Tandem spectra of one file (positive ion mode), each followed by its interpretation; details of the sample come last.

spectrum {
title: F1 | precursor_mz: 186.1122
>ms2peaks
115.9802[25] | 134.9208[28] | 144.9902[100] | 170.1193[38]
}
Best ion formula, uncertain: C9H16NO3+. Elutes at 2.7 min.

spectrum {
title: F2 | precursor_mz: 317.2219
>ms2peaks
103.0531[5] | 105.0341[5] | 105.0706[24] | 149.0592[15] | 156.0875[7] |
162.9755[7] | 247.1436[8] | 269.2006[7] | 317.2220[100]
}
Ion C19H29N2O2+, likely [M+H]+ of C19H28N2O2; structure open. This scan alone may not settle the call. Estimated probability 0.76. Elutes at 2.8 min.
Assigned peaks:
- 103.0531 C8H7+
- 105.0341 C7H5O+
- 105.0706 C8H9+
- 149.0592 C9H9O2+
- 247.1436 C14H19N2O2+ (C5H10 lost)
- 269.2006 C18H25N2+ (CH4O2 lost)
- 317.2220 C19H29N2O2+ precursor

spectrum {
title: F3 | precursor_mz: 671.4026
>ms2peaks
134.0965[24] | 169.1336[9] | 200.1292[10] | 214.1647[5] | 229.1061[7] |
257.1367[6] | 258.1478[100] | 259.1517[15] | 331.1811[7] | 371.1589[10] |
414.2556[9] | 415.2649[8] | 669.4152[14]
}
Best ion formula, uncertain: C36H55N4O8+. This ion alone may not settle the call. Estimated probability 0.65. Elutes at 5.7 min.
Assigned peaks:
- 134.0965 C9H12N+
- 169.1336 C9H17N2O+
- 200.1292 C10H18NO3+
- 229.1061 C11H17O5+
- 258.1478 C16H20NO2+
- 371.1589 C20H23N2O5+
- 415.2649 C29H35O2+

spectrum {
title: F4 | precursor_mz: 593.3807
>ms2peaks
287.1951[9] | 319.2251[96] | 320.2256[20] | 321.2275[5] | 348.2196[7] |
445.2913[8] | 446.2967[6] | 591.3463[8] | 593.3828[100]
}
Ion C35H54NaO6+, likely [M+Na]+ of C35H54O6; structure open. This ion alone may not settle the call. Estimated probability 0.86. Elutes at 6.5 min.
Assigned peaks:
- 445.2913 C25H42NaO5+
- 593.3828 C35H54NaO6+ precursor

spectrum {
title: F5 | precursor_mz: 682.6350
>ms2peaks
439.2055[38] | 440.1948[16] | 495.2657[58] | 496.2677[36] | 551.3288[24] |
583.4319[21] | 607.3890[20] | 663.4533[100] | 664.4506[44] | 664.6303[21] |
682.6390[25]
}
Best ion formula, uncertain: C42H84NO5+. The call may need more than this one scan. Some main peaks are unassigned, so the spectrum may be mixed. Elutes at 11.4 min.

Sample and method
Source: Cyanobacteria
Instrument: maXis
Dataset: Cyanobacteria Plate 32 33 34
Tags: cyanobacterial extracts
